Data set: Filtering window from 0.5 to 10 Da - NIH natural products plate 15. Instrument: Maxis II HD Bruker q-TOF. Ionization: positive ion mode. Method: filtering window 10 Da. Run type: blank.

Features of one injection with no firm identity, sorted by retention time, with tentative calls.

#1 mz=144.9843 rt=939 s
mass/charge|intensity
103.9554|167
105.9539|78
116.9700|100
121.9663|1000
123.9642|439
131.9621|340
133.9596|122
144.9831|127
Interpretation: Likely inorganic or metal-containing ion. Estimated probability 0.80.

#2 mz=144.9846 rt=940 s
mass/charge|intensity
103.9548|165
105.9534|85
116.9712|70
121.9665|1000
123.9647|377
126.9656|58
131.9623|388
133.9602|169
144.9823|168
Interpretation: Likely inorganic or metal-containing ion. Estimated probability 0.80.

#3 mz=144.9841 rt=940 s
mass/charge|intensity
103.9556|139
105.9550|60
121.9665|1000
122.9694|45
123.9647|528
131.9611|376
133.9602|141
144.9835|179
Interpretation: Likely inorganic or metal-containing ion. Estimated probability 0.80.

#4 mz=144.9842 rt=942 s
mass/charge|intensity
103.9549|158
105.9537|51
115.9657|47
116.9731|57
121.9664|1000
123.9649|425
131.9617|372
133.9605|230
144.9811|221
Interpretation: Likely inorganic or metal-containing ion. Estimated probability 0.80.

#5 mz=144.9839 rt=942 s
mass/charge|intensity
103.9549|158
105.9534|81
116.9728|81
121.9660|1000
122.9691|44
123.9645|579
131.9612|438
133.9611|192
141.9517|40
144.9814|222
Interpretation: Likely inorganic or metal-containing ion. Estimated probability 0.80.

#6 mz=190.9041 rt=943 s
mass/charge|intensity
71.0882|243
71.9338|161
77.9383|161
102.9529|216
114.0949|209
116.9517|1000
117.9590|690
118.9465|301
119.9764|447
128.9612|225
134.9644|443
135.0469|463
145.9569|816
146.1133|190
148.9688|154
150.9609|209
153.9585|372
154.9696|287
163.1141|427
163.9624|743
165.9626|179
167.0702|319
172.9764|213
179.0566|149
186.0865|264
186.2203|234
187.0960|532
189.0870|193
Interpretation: No formula scored well. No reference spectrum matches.

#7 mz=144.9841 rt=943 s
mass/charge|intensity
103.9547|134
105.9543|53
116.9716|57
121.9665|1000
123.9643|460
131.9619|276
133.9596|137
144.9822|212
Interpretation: Likely inorganic or metal-containing ion. Estimated probability 0.80.

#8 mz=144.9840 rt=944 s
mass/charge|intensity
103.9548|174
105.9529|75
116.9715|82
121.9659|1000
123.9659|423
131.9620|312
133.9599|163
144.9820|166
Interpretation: Likely inorganic or metal-containing ion. Estimated probability 0.80.

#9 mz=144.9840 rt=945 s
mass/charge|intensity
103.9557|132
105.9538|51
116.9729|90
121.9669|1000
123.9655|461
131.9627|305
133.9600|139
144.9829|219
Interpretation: Likely inorganic or metal-containing ion. Estimated probability 0.80.

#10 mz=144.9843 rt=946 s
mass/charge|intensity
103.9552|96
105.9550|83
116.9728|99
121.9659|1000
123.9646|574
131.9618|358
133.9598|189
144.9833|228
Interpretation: Likely inorganic or metal-containing ion. Estimated probability 0.80.

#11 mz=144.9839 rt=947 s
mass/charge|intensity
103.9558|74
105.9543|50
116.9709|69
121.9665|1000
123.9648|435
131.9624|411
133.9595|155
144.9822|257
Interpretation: Likely inorganic or metal-containing ion. Estimated probability 0.80.

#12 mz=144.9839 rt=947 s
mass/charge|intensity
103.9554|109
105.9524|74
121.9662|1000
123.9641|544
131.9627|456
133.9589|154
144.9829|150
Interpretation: Likely inorganic or metal-containing ion. Estimated probability 0.80.

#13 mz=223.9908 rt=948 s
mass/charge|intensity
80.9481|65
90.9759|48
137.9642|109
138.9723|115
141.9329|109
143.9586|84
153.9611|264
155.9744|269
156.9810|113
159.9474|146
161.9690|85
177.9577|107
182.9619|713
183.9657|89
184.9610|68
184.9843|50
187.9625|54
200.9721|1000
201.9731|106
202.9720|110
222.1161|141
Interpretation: Likely inorganic or metal-containing ion. Estimated probability 0.80.

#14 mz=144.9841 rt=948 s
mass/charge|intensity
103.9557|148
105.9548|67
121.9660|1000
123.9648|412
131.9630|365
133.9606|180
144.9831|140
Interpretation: Likely inorganic or metal-containing ion. Estimated probability 0.80.

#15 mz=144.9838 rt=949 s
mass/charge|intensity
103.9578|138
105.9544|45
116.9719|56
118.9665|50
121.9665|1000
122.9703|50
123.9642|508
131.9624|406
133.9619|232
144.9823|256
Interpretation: Likely inorganic or metal-containing ion. Estimated probability 0.80.
